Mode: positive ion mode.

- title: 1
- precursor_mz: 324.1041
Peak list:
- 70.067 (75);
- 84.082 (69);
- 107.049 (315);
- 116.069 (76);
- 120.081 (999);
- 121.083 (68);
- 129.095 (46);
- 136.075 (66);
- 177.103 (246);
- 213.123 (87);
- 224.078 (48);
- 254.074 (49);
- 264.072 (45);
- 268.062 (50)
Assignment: By mass alone: 84.082 C5H10N+. Ranked ion formulas (unconfirmed): C10H18N3O9+ 0.37. Observed at 1.0 min.

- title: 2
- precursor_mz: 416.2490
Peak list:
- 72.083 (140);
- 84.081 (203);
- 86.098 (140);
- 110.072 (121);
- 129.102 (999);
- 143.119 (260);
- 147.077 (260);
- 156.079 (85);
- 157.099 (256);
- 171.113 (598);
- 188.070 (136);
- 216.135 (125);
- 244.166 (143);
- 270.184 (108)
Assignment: Likely formula C18H33N5O6 ([M+H]+, ion C18H34N5O6+). This scan alone may not settle the call. (p = 0.92). Observed at 2.1 min.
Ranked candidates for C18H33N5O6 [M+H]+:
- CCC(C)C(N)C(=O)NCC(=O)NC(C(=O)NC(C)C(=O)NCC(=O)O)C(C)C, p=17%
- CC(C)CC(N)C(=O)NCC(=O)NC(C(=O)NC(C)C(=O)NCC(=O)O)C(C)C (in silico), p=15%
- none of these, p=68%
Peaks:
- 244.166: C11H22N3O3+
- 216.135: C9H18N3O3+
- 188.070: C9H8N4O+•
- 171.113: C8H15N2O2+
- 147.077: C5H11N2O3+
- 110.072: C5H8N3+
- 86.098: C5H12N+
- 84.081: C5H10N+

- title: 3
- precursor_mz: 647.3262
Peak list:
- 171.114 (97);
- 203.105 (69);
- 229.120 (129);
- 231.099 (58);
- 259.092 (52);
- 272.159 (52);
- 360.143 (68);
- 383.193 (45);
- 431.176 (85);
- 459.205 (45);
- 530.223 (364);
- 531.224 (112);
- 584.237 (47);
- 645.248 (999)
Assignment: Ion formula probably C27H47N6O12+. This scan alone may not settle the call. Much of the strong signal is not assigned to this ion. Observed at 2.3 min.

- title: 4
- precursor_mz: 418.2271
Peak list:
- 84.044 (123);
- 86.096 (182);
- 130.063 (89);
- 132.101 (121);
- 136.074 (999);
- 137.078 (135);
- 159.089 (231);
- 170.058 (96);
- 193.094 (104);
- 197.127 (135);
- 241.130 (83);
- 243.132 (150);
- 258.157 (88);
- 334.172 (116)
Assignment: By mass alone: 86.096 C5H12N+, 84.044 C4H6NO+. Possible markers: 86.096 (leucine or isoleucine immonium). Observed at 3.7 min.

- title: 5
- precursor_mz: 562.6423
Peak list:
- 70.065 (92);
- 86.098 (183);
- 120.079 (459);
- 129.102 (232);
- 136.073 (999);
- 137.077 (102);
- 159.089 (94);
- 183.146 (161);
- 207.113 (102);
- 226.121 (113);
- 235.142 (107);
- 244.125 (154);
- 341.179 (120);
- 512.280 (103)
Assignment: By mass alone: 70.065 C4H8N+. Observed at 3.9 min.

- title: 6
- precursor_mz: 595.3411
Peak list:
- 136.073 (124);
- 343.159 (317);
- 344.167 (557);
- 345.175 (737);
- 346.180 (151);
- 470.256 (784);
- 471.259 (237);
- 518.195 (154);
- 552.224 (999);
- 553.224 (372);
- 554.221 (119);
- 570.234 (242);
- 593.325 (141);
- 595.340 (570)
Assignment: Ion formula probably C33H45N4O6+. The selected precursor is its M+2 isotope peak. Observed at 4.2 min.

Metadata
Species: Mus musculus
Mass spectrometer: impact
Method: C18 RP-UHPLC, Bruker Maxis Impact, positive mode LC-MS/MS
Keywords: GNPS, Metabolomics, mus musculus
